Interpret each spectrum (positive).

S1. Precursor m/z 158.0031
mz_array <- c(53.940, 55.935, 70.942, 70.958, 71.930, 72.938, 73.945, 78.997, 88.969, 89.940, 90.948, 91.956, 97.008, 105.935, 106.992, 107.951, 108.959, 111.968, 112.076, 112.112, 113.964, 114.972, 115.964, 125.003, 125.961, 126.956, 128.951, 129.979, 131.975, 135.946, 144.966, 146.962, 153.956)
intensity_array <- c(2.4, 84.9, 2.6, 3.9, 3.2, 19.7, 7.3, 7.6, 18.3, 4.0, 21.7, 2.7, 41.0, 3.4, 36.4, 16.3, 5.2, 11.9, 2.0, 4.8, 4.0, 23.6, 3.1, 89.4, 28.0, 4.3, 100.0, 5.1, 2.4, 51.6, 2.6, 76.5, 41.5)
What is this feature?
Reads as inorganic or metal-containing ion. Confidence 0.80. RT 105 s.

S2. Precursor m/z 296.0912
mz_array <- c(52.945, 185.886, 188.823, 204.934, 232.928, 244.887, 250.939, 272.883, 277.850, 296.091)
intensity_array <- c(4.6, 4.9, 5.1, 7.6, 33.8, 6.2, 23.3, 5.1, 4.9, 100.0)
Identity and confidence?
Reads as inorganic or metal-containing ion. This scan alone may not settle the call. Confidence 0.78. RT 101 s.

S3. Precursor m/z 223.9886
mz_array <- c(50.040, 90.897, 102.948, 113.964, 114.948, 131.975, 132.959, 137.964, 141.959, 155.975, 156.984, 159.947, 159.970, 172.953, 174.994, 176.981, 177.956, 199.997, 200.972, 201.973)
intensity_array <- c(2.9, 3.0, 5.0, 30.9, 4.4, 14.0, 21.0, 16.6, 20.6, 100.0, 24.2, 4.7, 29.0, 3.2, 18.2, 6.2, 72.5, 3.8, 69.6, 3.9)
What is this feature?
Reads as inorganic or metal-containing ion. Confidence 0.80. RT 98 s.

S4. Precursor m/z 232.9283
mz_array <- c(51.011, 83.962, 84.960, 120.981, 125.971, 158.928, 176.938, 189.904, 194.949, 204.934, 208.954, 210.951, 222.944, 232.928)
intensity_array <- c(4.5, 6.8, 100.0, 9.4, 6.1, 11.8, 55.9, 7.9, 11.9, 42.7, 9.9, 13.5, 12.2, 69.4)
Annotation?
Reads as inorganic or metal-containing ion. Confidence 0.80. RT 101 s.

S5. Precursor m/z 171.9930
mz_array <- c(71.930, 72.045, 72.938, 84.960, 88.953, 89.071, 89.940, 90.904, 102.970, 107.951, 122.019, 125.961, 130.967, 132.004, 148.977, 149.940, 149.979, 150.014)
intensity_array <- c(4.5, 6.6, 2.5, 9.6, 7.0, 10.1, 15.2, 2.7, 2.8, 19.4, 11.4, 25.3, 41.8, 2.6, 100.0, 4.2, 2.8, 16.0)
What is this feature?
Reads as inorganic or metal-containing ion. Confidence 0.80. RT 102 s.

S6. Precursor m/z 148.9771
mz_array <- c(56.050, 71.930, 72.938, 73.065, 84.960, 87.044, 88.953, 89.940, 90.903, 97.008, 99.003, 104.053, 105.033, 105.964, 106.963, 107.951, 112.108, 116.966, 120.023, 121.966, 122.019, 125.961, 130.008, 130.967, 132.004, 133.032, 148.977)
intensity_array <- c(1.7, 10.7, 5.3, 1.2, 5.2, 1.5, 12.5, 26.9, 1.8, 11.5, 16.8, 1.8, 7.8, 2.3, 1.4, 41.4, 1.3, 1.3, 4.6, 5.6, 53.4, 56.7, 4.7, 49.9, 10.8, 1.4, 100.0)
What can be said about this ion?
Likely iron adduct ion: FeC2H7NO3+. Confidence 0.97. RT 107 s.

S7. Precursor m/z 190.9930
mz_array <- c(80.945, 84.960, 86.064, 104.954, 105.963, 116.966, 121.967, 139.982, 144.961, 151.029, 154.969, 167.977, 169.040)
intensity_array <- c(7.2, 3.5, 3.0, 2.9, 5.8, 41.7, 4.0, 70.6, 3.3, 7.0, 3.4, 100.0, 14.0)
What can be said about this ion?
Reads as inorganic or metal-containing ion. Confidence 0.80. RT 102 s.

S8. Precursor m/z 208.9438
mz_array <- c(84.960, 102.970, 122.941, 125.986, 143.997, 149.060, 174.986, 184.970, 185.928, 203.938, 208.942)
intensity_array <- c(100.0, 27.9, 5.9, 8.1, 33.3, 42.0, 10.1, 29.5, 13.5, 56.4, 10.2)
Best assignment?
Reads as inorganic or metal-containing ion. Confidence 0.80. RT 105 s.
